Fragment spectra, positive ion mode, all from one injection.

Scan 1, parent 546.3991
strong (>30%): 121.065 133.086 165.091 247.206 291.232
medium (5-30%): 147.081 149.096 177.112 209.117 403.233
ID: [M+NH4]+ of C29H52O8; a weak lead is CCCCCCCCCc1ccc(OCCOCCOCCOCCOCCOCCOCCO)cc1 or something close to it. tR 413 s.
Peaks: 403.233: C20H35O8+ (C9H21N lost); 291.232: C19H31O2+; 247.206: C17H27O+; 209.117: C12H17O3+; 165.091: C10H13O2+; 149.096: C10H13O+; 147.081: C10H11O+; 121.065: C8H9O+
Ranked candidates for C29H52O8 [M+NH4]+: CCCCCCCCCc1ccc(OCCOCCOCCOCCOCCOCCOCCO)cc1, p=0.21; CCCCCCC(C)(C)c1ccc(OCCOCCOCCOCCOCCOCCOCCO)cc1, p=0.17; other, p=0.62

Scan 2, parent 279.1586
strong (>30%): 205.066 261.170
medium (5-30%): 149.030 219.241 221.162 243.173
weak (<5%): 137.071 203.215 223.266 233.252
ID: Ion formula probably C16H23O4+. A better scan would help confirm this. Some main peaks are unassigned, so the spectrum may be mixed. tR 327 s.

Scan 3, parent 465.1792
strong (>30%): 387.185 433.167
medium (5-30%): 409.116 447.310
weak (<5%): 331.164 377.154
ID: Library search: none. Tentative formulas, best first: C21H29N4O6S+ (score 0.31, explains 80%). tR 391 s.

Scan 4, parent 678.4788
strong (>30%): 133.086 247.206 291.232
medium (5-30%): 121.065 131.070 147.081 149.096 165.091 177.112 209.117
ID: [M+NH4]+ of C35H64O11; a weak lead is CCCCCCCCCc1ccc(OCCOCCOCCOCCOCCOCCOCCOCCOCCOCCO)cc1 or something close to it. Likely class: Phenol ethers. tR 390 s.
Peaks: 291.232: C19H31O2+; 247.206: C17H27O+; 209.117: C12H17O3+; 177.112: C8H17O4+; 165.091: C10H13O2+; 149.096: C10H13O+; 147.081: C10H11O+; 133.086: C6H13O3+; 131.070: C6H11O3+; 121.065: C8H9O+
Ranked candidates for C35H64O11 [M+NH4]+: CCCCCCCCCc1ccc(OCCOCCOCCOCCOCCOCCOCCOCCOCCOCCO)cc1, p=0.34; CC(C)CC(C)CC(C)c1ccc(OCCOCCOCCOCCOCCOCCOCCOCCOCCOCCO)cc1, p=0.06; CCC(C)CCC(CC)c1ccc(OCCOCCOCCOCCOCCOCCOCCOCCOCCOCCO)cc1, p=0.06; CCCCCCC(C)(C)c1ccc(OCCOCCOCCOCCOCCOCCOCCOCCOCCOCCO)cc1, p=0.04; CC(C)CCCCCCc1ccc(OCCOCCOCCOCCOCCOCCOCCOCCOCCOCCO)cc1, p=0.03; other, p=0.47

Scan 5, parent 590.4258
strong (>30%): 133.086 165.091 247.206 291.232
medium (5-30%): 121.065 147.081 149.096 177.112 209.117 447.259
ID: [M+NH4]+ of C31H56O9; a weak lead is CCCCCCCCCc1ccc(OCCOCCOCCOCCOCCOCCOCCOCCO)cc1 or something close to it. tR 405 s.
Peaks: 447.259: C22H39O9+ (C9H21N lost); 291.232: C19H31O2+; 247.206: C17H27O+; 209.117: C12H17O3+; 165.091: C10H13O2+; 149.096: C10H13O+; 147.081: C10H11O+; 121.065: C8H9O+
Ranked candidates for C31H56O9 [M+NH4]+: CCCCCCCCCc1ccc(OCCOCCOCCOCCOCCOCCOCCOCCO)cc1, p=0.32; CCCCCCC(C)(C)c1ccc(OCCOCCOCCOCCOCCOCCOCCOCCO)cc1, p=0.06; CCC(C)CCC(CC)c1ccc(OCCOCCOCCOCCOCCOCCOCCOCCO)cc1, p=0.04; CCCCC(CCCC)c1ccc(OCCOCCOCCOCCOCCOCCOCCOCCO)cc1, p=0.04; CCCCCC(C)(CC)c1ccc(OCCOCCOCCOCCOCCOCCOCCOCCO)cc1, p=0.03; other, p=0.51

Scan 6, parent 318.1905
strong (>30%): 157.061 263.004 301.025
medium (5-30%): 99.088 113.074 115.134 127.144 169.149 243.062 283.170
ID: Ion formula C15H28NO6+; adduct and structure open. A better scan would help confirm this. Some main peaks are unassigned, so the spectrum may be mixed. tR 346 s.

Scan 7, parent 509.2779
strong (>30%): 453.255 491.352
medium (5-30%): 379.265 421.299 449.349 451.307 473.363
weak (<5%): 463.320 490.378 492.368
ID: Likely formula C29H43O4P ([M+Na]+, ion C29H43NaO4P+). Likely class: Organic phosphoric acids and derivatives. Another ion of the same compound would help confirm this. tR 325 s.

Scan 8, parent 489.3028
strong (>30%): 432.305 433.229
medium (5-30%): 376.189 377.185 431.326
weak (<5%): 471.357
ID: Ion formula probably C29H44O4P+. What was isolated is the M+2 isotope of that ion. tR 335 s.

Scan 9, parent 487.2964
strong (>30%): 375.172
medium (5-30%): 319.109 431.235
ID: Tentatively CC(C)(C)c1cc2c(c(C(C)(C)C)c1)OP(=O)(O)Oc1c(cc(C(C)(C)C)cc1C(C)(C)C)C2 (C29H43O4P, [M+H]+). Likely class: Organic phosphoric acids and derivatives. tR 321 s.
Peaks: 431.235: C25H36O4P+ (C4H8 lost); 375.172: C21H28O4P+ (C8H16 lost); 319.109: C17H20O4P+ (C12H24 lost)
Ranked candidates for C29H43O4P [M+H]+: CC(C)(C)c1cc2c(c(C(C)(C)C)c1)OP(=O)(O)Oc1c(cc(C(C)(C)C)cc1C(C)(C)C)C2, p=0.54; CC(C)(C)c1ccc2c(C(C)(C)C)c1Cc1c(C(C)(C)C)ccc(c1C(C)(C)C)OP(=O)(O)O2, p=0.04; COP1(=O)Oc2c(cc(C(C)(C)C)cc2C(C)(C)C)-c2cc(C(C)(C)C)cc(C(C)(C)C)c2O1, p=0.04; CC(C)(C)c1cc2c(c(C(C)(C)C)c1)Cc1c(cc(C(C)(C)C)cc1C(C)(C)C)OP(=O)(O)O2, p=0.04; other, p=0.34

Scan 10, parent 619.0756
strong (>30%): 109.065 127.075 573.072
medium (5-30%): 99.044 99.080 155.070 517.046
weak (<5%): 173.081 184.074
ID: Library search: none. Tentative formulas, best first: C23H23O20+ (score 0.89, explains 97%). If right, neutral C23H22O20, [M+H]+. Assuming C23H23O20+: fragment formulas: 573.072 C22H21O18+, 517.046 C19H17O17+, 155.070 C8H11O3+, 127.075 C7H11O2+, 109.065 C7H9O+, 99.080 C6H11O+, 99.044 C5H7O2+. Neutral losses: CH2O2 to 573.072. tR 417 s.

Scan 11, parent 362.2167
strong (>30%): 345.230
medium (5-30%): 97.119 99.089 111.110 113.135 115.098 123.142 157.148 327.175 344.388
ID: Ion formula C17H32NO7+; adduct and structure open. A better scan would help confirm this. Some main peaks are unassigned, so the spectrum may be mixed. tR 387 s.

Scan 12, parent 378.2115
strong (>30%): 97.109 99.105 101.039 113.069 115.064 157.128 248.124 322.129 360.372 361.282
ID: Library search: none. No confident formula. Low-mass fragments fit 101.039 C8H5+. tR 327 s.

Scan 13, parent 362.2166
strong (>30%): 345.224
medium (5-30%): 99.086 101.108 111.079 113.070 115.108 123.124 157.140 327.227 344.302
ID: Ion formula C17H32NO7+; adduct and structure open. A better scan would help confirm this. Some main peaks are unassigned, so the spectrum may be mixed. tR 355 s.

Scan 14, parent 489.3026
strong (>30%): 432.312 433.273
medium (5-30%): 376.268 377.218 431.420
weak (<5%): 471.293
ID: Ion formula probably C29H44O4P+. What was isolated is the M+2 isotope of that ion. tR 358 s.

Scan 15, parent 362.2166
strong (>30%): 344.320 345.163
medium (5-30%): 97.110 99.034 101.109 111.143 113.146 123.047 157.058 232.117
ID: Ion formula C17H32NO7+; adduct and structure open. A better scan would help confirm this. Some main peaks are unassigned, so the spectrum may be mixed. tR 328 s.

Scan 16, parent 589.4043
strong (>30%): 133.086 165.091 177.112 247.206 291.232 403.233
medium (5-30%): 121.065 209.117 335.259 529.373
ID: Likely formula C30H53NO9 ([M+NH4]+, ion C30H57N2O9+). tR 394 s.
Peaks: 529.373: C29H53O8+ (CH4N2O lost); 403.233: C20H35O8+ (C10H22N2O lost); 335.259: C21H35O3+; 291.232: C19H31O2+; 247.206: C17H27O+; 209.117: C12H17O3+; 177.112: C8H17O4+; 165.091: C10H13O2+; 133.086: C6H13O3+; 121.065: C8H9O+
Ranked candidates for C30H53NO9 [M+NH4]+: CCCCCCCCCc1ccc(OCCOCCOCCOCCOCCOCCOCCOC(N)=O)cc1 (in silico), p=0.11; other, p=0.89

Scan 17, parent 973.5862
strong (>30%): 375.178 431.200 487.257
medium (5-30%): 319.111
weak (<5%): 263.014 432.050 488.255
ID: Ion formula probably C58H87O8P2+. A better scan would help confirm this. tR 365 s.
Peaks: 487.257: C21H45O8P2+; 431.200: C31H27O2+; 319.111: C24H15O+
Ranked candidates for C29H43O4P [2M+H]+: CC(C)(C)c1cc2c(c(C(C)(C)C)c1)OP(=O)(O)Oc1c(cc(C(C)(C)C)cc1C(C)(C)C)C2, p=0.30; other, p=0.70

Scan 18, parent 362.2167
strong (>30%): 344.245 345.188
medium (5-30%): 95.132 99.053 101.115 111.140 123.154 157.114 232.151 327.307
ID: Ion formula C17H32NO7+; adduct and structure open. A better scan would help confirm this. tR 420 s.

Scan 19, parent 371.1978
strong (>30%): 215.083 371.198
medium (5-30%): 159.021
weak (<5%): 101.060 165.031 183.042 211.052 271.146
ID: Likely metal adduct ion. tR 400 s.

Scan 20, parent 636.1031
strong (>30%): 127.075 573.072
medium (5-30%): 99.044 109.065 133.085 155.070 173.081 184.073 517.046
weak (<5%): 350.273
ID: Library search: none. No confident formula. Low-mass fragments fit 173.081 C8H13O4+, 155.070 C8H11O3+, 127.075 C7H11O2+, 109.065 C7H9O+, 99.044 C5H7O2+. tR 416 s.

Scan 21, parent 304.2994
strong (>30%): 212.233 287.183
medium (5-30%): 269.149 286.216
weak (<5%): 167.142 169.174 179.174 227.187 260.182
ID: Ion formula probably C21H38N+. Some main peaks are unassigned, so the spectrum may be mixed. tR 384 s.

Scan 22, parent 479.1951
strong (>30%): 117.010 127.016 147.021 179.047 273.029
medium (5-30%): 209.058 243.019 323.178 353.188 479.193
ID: Likely formula C21H36O8P2 ([M+H]+, ion C21H37O8P2+). tR 401 s.
Peaks: 479.193: C21H37O8P2+ (precursor); 353.188: C19H30O4P+ (C2H7O4P lost); 323.178: C18H28O3P+ (C3H9O5P lost); 273.029: C7H15O7P2+; 243.019: C6H13O6P2+; 209.058: C7H14O5P+; 179.047: C6H12O4P+; 147.021: C5H8O3P+; 127.016: C2H8O4P+
Ranked candidates for C21H36O8P2 [M+H]+: COP(=O)(OC)OCC1(CO)COP(Oc2ccc(C(C)(C)C)cc2C(C)(C)C)OC1 (in silico), p=0.13; other, p=0.87

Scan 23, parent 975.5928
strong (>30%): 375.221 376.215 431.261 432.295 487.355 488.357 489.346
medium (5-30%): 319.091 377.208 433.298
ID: Ion formula probably C58H87O8P2+. What was isolated is the M+2 isotope of that ion. tR 368 s.

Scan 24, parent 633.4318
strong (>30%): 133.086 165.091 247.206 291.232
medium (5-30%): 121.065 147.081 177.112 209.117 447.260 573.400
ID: Ion formula probably C32H61N2O10+. tR 392 s.
Peaks: 573.400: C31H57O9+ (CH4N2O lost); 447.260: C22H39O9+ (C10H22N2O lost); 291.232: C19H31O2+; 247.206: C17H27O+; 209.117: C12H17O3+; 177.112: C8H17O4+; 165.091: C10H13O2+; 147.081: C10H11O+; 133.086: C6H13O3+; 121.065: C8H9O+
Ranked candidates for C32H57NO10 [M+NH4]+: CCCCCCCCCc1ccc(OCCOCCOCCOCCOCCOCCOCCOCCOC(N)=O)cc1 (in silico), p=0.18; other, p=0.82

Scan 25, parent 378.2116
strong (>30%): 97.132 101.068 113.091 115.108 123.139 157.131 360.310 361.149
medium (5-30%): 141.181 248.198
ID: Ion formula probably C17H32NO8+. A better scan would help confirm this. Some main peaks are unassigned, so the spectrum may be mixed. tR 405 s.

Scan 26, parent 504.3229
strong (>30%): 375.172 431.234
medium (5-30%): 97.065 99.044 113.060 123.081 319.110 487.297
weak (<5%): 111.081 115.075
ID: Ion formula probably C29H47NO4P+. tR 381 s.
Peaks: 487.297: C29H44O4P+ (NH3 lost); 431.234: C25H36O4P+ (C4H11N lost); 375.172: C21H28O4P+ (C8H19N lost); 319.110: C17H20O4P+ (C12H27N lost); 123.081: C8H11O+; 111.081: C7H11O+; 97.065: C6H9O+
Ranked candidates for C29H43O4P [M+NH4]+: CC(C)(C)c1cc2c(c(C(C)(C)C)c1)OP(=O)(O)Oc1c(cc(C(C)(C)C)cc1C(C)(C)C)C2, p=0.47; other, p=0.53

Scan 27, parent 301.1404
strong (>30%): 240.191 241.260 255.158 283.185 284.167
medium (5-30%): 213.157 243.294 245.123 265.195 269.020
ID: Ion formula probably C16H22NaO4+. A better scan would help confirm this. Some main peaks are unassigned, so the spectrum may be mixed. tR 399 s.

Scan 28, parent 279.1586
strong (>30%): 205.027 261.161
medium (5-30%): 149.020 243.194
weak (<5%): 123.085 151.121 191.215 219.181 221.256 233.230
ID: Ion formula C16H23O4+; adduct and structure open. A better scan would help confirm this. Some main peaks are unassigned, so the spectrum may be mixed. tR 375 s.

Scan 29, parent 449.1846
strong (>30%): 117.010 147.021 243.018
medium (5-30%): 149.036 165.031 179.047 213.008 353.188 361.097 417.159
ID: Ion formula probably C20H35O7P2+. tR 392 s.
Peaks: 417.159: C19H31O6P2+ (CH4O lost); 361.097: C15H23O6P2+ (C5H12O lost); 353.188: C19H30O4P+ (CH5O3P lost); 243.018: C6H13O6P2+; 213.008: C5H11O5P2+; 179.047: C6H12O4P+; 165.031: C5H10O4P+; 149.036: C5H10O3P+; 147.021: C5H8O3P+

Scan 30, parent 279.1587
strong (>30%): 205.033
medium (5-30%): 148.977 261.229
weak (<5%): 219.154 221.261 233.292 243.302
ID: Ion formula C16H23O4+; adduct and structure open. A better scan would help confirm this. Some main peaks are unassigned, so the spectrum may be mixed. tR 404 s.

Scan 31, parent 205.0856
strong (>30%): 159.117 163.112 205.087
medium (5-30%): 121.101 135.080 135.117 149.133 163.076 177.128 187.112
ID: Ion formula probably C12H13O3+. A better scan would help confirm this. tR 378 s.

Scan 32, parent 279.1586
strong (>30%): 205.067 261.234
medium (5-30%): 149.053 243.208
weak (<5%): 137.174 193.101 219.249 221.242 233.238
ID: Ion formula probably C16H23O4+. A better scan would help confirm this. Some main peaks are unassigned, so the spectrum may be mixed. tR 353 s.

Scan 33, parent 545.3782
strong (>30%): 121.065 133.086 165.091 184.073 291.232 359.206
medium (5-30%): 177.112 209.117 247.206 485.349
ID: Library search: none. No confident formula. Low-mass fragments fit 133.086 C6H13O3+, 121.065 C8H9O+. tR 402 s.

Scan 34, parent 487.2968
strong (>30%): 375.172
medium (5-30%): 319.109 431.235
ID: Tentatively CC(C)(C)c1cc2c(c(C(C)(C)C)c1)OP(=O)(O)Oc1c(cc(C(C)(C)C)cc1C(C)(C)C)C2 (C29H43O4P, [M+H]+). Likely class: Organic phosphoric acids and derivatives. tR 381 s.
Peaks: 431.235: C25H36O4P+ (C4H8 lost); 375.172: C21H28O4P+ (C8H16 lost); 319.109: C17H20O4P+ (C12H24 lost)
Ranked candidates for C29H43O4P [M+H]+: CC(C)(C)c1cc2c(c(C(C)(C)C)c1)OP(=O)(O)Oc1c(cc(C(C)(C)C)cc1C(C)(C)C)C2, p=0.54; CC(C)(C)c1ccc2c(C(C)(C)C)c1Cc1c(C(C)(C)C)ccc(c1C(C)(C)C)OP(=O)(O)O2, p=0.04; COP1(=O)Oc2c(cc(C(C)(C)C)cc2C(C)(C)C)-c2cc(C(C)(C)C)cc(C(C)(C)C)c2O1, p=0.04; CC(C)(C)c1cc2c(c(C(C)(C)C)c1)Cc1c(cc(C(C)(C)C)cc1C(C)(C)C)OP(=O)(O)O2, p=0.04; other, p=0.34

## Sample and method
Source: Homo sapiens
Acquired on: LTQ Orbitrap Velos
Treatment: mock infection (no virus)
Time: 48 h
Extract: chloroform/methanol lipid phase (MPLEx)
Method: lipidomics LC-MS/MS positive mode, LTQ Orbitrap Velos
Material: hepatocarcinoma cell line cells
Data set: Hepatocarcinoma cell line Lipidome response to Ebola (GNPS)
